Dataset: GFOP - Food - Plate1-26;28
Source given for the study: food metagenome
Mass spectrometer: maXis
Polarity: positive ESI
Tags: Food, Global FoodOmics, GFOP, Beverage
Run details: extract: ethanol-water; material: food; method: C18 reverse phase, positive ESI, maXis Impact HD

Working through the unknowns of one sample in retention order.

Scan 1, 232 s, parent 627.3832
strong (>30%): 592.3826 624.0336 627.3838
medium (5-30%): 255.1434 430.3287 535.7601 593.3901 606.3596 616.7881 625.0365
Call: Best ion formula, uncertain: C28H51N8O8+. A better scan would help confirm this. Some main peaks are unassigned, so the spectrum may be mixed.

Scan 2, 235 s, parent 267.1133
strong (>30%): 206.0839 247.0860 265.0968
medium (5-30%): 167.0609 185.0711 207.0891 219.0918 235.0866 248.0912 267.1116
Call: Likely metal adduct ion. (p = 0.77)

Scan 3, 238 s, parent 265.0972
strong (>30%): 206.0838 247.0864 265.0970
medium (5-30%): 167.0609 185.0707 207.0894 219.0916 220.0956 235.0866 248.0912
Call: Likely Perlolyrine, OCc1ccc(-c2nccc3c2[nH]c2ccccc23)o1 (C16H12N2O2, [M+H]+). (p = 0.74).
Chance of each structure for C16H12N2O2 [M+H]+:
- Perlolyrine, OCc1ccc(-c2nccc3c2[nH]c2ccccc23)o1 74%
- not listed 26%
Peak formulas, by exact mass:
- 167.0609 C11H7N2+ (*c1nccc2c1[nH]c1ccccc12)
- 185.0707 C11H9N2O+ (loss of C5H4O)
- 206.0838 C14H10N2+•
- 219.0916 C15H11N2+ (loss of CH2O2)
- 235.0866 C15H11N2O+ (loss of CH2O)
- 247.0864 C16H11N2O+ (loss of H2O)
- 265.0970 precursor
